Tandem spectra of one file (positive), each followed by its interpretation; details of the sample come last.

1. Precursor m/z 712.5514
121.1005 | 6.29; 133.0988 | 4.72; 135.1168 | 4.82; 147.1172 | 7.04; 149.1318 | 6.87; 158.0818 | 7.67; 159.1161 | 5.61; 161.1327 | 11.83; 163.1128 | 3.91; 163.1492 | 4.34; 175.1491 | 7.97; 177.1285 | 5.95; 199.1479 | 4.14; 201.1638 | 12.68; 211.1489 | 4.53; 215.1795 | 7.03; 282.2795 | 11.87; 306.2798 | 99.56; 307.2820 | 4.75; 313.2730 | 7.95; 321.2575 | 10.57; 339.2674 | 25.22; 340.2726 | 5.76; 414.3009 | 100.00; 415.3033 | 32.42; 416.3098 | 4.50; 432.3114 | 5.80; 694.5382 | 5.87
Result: C44H74NO6+; most likely C44H73NO6 as [M+H]+. No structure assigned. Class: Steroids and steroid derivatives. Observed at 11.4 min.
Chance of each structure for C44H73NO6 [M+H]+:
CCCCCC=CCC=CCCCCCCCC(=O)OC1CCC2(C)C(CCC3C2CC(O)C2(C)C(C(C)CCC(=O)NCC(=O)O)CCC32)C1 (0.48)
CCCCCC=CCC=CCCCCCCCC(=O)OC1CCC2(C)C(C1)CC(O)C1C2CCC2(C)C(C(C)CCC(=O)NCC(=O)O)CCC12 (in silico) (0.04)
something else (0.48)
Peak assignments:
694.5382 C44H72NO5+ (H2O lost)
432.3114 C26H42NO4+
414.3009 C26H40NO3+
339.2674 C24H35O+
321.2575 C24H33+
313.2730 C19H37O3+
306.2798 C20H36NO+
282.2795 C18H36NO+
215.1795 C16H23+
211.1489 C16H19+
201.1638 C15H21+
199.1479 C15H19+
175.1491 C13H19+
161.1327 C12H17+
159.1161 C12H15+
158.0818 C7H12NO3+
149.1318 C11H17+
147.1172 C11H15+
135.1168 C10H15+
121.1005 C9H13+

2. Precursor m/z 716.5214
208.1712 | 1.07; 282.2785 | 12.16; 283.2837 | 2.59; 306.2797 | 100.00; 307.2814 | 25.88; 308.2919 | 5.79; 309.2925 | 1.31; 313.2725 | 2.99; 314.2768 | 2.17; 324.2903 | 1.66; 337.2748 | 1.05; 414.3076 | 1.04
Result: [M+H]+ of C39H74NO8P; a weak lead is LNAPE 16:0/N-18:2, CCCCCC=CCC=CCCCCCCCC(=O)NCCOP(=O)(O)OCC(O)COC(=O)CCCCCCCCCCCCCCC or something close to it. Class: Glycerophospholipids. Observed at 11.5 min.
Chance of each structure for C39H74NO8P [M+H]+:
LNAPE 16:0/N-18:2, CCCCCC=CCC=CCCCCCCCC(=O)NCCOP(=O)(O)OCC(O)COC(=O)CCCCCCCCCCCCCCC (0.69)
CCCCCC=CCC=CCCCCCCCC(=O)NCCOP(=O)(O)OCC(COCCCCCCCCCCCCCC)OC(C)=O (0.08)
CCCCCC=CCC=CCCCCCCCC(=O)NCCOP(=O)(O)OCC(COCCCCCCCCCCC(C)C)OC(=O)CC (0.04)
something else (0.19)
Peak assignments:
306.2797 C20H36NO+
282.2785 C18H36NO+

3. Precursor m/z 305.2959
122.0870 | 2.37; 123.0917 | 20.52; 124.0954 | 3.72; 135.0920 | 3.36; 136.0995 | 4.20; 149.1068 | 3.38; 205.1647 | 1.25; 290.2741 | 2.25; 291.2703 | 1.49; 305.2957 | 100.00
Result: Tentative composition C20H37N2+. Observed at 11.3 min.
Peak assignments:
305.2957 C20H37N2+ precursor
149.1068 C9H13N2+ (C11H24 lost)
136.0995 C8H12N2+•
135.0920 C8H11N2+ (C12H26 lost)
123.0917 C7H11N2+ (C13H26 lost)

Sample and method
Source: Homo sapiens
MS platform: maXis
Study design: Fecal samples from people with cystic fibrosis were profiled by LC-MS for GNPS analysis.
Clinical group: cystic fibrosis
Material: feces
Study: CF Fecal study
Keywords: cystic fibrosis, fecal
Repository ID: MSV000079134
